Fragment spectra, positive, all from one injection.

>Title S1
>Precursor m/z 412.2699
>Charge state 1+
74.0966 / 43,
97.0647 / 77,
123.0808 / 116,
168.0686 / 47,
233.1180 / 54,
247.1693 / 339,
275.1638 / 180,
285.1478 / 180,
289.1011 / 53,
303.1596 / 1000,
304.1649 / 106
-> Fragments with one fitting formula: 97.0647 C6H9O+. No confident formula. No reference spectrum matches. Retention time: 4.4 min.

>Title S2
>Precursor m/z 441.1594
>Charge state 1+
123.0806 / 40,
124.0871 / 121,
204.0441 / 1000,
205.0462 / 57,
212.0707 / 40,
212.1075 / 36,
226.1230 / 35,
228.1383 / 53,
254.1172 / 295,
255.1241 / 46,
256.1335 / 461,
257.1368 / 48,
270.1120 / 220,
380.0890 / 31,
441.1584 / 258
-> Formula candidates: C22H25N4O4S+ (87% of fragment height). Top candidate: [M+H]+ of C22H24N4O4S. Under C22H25N4O4S+: main product ions: 255.1241 C14H15N4O+, 228.1383 C15H18NO+, 124.0871 C6H10N3+. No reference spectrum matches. Retention time: 4.5 min.

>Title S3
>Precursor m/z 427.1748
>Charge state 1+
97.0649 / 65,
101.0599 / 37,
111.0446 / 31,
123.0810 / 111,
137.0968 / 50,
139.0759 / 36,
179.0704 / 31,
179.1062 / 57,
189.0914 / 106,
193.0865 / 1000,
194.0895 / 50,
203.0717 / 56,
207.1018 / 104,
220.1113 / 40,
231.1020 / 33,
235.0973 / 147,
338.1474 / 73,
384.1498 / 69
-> Fragments with one fitting formula: 137.0968 C9H13O+, 97.0649 C6H9O+. No confident formula. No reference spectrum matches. Retention time: 5.3 min.

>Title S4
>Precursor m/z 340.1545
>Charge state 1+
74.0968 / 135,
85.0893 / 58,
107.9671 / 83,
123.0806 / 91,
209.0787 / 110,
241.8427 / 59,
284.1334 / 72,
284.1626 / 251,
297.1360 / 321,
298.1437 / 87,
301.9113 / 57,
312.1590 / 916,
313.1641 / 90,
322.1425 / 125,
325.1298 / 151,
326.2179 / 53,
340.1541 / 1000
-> Mass differences fit CO to 312.1590. Fragments with one fitting formula: 74.0968 C4H12N+. No confident formula. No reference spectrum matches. Retention time: 5.6 min.

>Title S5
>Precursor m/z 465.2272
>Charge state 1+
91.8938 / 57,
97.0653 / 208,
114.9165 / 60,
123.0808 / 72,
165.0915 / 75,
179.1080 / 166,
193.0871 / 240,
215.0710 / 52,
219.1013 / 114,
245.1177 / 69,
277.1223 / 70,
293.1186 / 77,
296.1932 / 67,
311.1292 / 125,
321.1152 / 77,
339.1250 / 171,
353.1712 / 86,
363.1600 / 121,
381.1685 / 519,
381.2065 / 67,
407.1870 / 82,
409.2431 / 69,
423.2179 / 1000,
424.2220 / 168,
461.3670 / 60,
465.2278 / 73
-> Best ion formula, uncertain: C28H33O6+. Retention time: 6.2 min.
Ranked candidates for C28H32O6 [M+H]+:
COc1c(CC=C(C)C)cc(C2CC(=O)c3c(O)cc(OC(C)=O)cc3O2)cc1CC=C(C)C, p=29%
not listed, p=71%
Peaks:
m/z 465.2278 precursor
m/z 423.2179 C26H31O5+ (C2H2O lost)
m/z 407.1870 C25H27O5+ (C3H6O lost)
m/z 381.2065 C24H29O4+ (C4H4O2 lost)
m/z 363.1600 C23H23O4+
m/z 311.1292 C19H19O4+
m/z 293.1186 C19H17O3+
m/z 277.1223 C19H17O2+
m/z 245.1177 C15H17O3+
m/z 219.1013 C13H15O3+
m/z 215.0710 C13H11O3+
m/z 193.0871 C11H13O3+
m/z 179.1080 C11H15O2+
m/z 165.0915 C10H13O2+
m/z 97.0653 C6H9O+

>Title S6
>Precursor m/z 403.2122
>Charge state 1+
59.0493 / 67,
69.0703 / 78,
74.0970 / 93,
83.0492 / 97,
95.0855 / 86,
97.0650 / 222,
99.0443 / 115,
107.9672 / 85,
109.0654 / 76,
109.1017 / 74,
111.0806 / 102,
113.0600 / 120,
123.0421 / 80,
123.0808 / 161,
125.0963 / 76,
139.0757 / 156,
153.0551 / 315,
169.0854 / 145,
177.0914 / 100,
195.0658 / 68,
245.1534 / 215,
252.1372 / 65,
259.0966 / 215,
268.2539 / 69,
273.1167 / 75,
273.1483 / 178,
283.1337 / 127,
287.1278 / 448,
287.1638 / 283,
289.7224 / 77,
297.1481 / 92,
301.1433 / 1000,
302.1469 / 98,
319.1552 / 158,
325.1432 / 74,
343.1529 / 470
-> Ion C23H31O6+, likely [M+H]+ of C23H30O6; structure open. Retention time: 6.5 min.
Peaks:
m/z 325.1432 C20H21O4+ (C3H10O2 lost)
m/z 319.1552 C18H23O5+ (C5H8O lost)
m/z 301.1433 C18H21O4+
m/z 297.1481 C19H21O3+
m/z 287.1638 C18H23O3+
m/z 287.1278 C17H19O4+
m/z 283.1337 C18H19O3+
m/z 273.1483 C17H21O3+
m/z 259.0966 C15H15O4+
m/z 245.1534 C16H21O2+
m/z 195.0658 C10H11O4+
m/z 177.0914 C11H13O2+
m/z 169.0854 C9H13O3+
m/z 153.0551 C8H9O3+
m/z 139.0757 C8H11O2+
m/z 125.0963 C8H13O+
m/z 113.0600 C6H9O2+
m/z 111.0806 C7H11O+
m/z 109.1017 C8H13+
m/z 109.0654 C7H9O+
m/z 99.0443 C5H7O2+
m/z 97.0650 C6H9O+
m/z 95.0855 C7H11+
m/z 83.0492 C5H7O+
m/z 69.0703 C5H9+
m/z 59.0493 C3H7O+

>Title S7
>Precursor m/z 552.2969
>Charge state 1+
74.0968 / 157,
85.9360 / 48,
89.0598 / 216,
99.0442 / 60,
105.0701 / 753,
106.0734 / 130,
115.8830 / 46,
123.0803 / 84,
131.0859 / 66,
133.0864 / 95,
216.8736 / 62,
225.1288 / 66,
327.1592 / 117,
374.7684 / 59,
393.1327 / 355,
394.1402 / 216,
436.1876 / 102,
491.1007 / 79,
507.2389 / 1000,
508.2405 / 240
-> Mass differences fit C2H7N to 507.2389. Fragments with one fitting formula: 133.0864 C6H13O3+, 131.0859 C10H11+, 105.0701 C8H9+, 99.0442 C5H7O2+, 89.0598 C4H9O2+, 74.0968 C4H12N+. Often a marker: 89.0598 (polyethylene glycol unit); isomers are possible. Formula candidates: C32H42NO7+ (68% of fragment height). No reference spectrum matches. Retention time: 6.6 min.

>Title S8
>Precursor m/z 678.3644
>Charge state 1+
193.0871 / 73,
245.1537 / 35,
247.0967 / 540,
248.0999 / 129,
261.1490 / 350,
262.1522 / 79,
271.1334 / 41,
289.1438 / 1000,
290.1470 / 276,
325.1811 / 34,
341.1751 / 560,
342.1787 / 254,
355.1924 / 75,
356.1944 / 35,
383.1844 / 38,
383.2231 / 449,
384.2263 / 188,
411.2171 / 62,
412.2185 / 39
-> Best ion formula, uncertain: C39H52NO9+. Retention time: 6.7 min.
Peaks:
m/z 411.2171 C25H31O5+
m/z 383.2231 C24H31O4+
m/z 355.1924 C22H27O4+
m/z 341.1751 C21H25O4+
m/z 289.1438 C17H21O4+
m/z 271.1334 C17H19O3+
m/z 261.1490 C16H21O3+
m/z 247.0967 C14H15O4+
m/z 193.0871 C11H13O3+

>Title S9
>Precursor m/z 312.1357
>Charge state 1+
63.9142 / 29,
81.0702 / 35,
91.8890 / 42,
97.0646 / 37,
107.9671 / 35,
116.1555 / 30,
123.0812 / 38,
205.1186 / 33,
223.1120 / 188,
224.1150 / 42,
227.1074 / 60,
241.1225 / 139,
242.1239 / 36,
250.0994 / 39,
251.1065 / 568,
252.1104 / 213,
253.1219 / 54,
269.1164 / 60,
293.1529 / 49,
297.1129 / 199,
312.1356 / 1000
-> Fragments with one fitting formula: 81.0702 C6H9+. No confident formula. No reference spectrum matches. Retention time: 6.8 min.

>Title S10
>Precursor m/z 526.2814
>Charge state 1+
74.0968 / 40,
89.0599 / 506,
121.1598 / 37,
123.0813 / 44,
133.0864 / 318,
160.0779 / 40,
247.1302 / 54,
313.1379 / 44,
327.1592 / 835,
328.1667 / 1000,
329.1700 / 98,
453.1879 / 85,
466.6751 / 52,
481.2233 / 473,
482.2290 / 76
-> Mass differences fit C2H7N to 481.2233. Fragments with one fitting formula: 133.0864 C6H13O3+, 89.0599 C4H9O2+. Often a marker: 133.0864 (polyethylene glycol unit), 89.0599 (polyethylene glycol unit); isomers are possible. Formula candidates: C30H40NO7+ (73% of fragment height). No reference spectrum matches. Retention time: 6.9 min.

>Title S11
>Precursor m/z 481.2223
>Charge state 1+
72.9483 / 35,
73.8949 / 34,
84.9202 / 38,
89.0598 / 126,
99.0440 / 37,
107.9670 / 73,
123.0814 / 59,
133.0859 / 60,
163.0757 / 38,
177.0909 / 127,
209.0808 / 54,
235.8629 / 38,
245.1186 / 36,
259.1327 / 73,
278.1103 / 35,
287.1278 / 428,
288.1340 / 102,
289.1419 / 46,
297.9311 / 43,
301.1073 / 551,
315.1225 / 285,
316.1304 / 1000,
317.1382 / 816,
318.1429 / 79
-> Fragments with one fitting formula: 133.0859 C6H13O3+, 89.0598 C4H9O2+. No confident formula. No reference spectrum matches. Retention time: 7.0 min.

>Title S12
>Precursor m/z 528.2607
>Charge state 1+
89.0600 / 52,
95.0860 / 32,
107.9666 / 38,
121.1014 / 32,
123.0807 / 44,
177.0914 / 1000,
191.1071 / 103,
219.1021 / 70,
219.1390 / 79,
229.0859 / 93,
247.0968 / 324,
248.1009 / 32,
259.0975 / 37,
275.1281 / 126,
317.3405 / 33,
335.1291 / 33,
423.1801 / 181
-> Formula candidates: C29H38NO8+ (84% of fragment height). Under C29H38NO8+: fragment formulas: 423.1801 C25H27O6+, 275.1281 C16H19O4+, 247.0968 C14H15O4+, 229.0859 C14H13O3+, 219.1390 C14H19O2+, 219.1021 C13H15O3+, 191.1071 C12H15O2+, 177.0914 C11H13O2+. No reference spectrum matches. Retention time: 7.2 min.

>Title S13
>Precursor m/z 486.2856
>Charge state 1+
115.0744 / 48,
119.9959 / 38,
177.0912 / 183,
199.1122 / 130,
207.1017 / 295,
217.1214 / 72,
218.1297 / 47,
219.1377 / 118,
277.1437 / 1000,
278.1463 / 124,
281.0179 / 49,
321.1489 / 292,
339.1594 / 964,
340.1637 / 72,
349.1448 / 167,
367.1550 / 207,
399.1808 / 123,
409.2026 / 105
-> Ion C28H40NO6+, likely [M+NH4]+ of C28H36O6; structure open. Retention time: 7.5 min.
Peaks:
m/z 409.2026 C25H29O5+ (C3H11NO lost)
m/z 399.1808 C23H27O6+ (C5H13N lost)
m/z 339.1594 C21H23O4+
m/z 277.1437 C16H21O4+
m/z 219.1377 C14H19O2+
m/z 207.1017 C12H15O3+
m/z 199.1122 C14H15O+
m/z 177.0912 C11H13O2+

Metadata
Organism or sample type: Homo sapiens
MS platform: Q Exactive
Sample: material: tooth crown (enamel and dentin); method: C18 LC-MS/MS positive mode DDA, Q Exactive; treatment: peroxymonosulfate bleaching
Dataset: phase 3 300 human teeth samples
MassIVE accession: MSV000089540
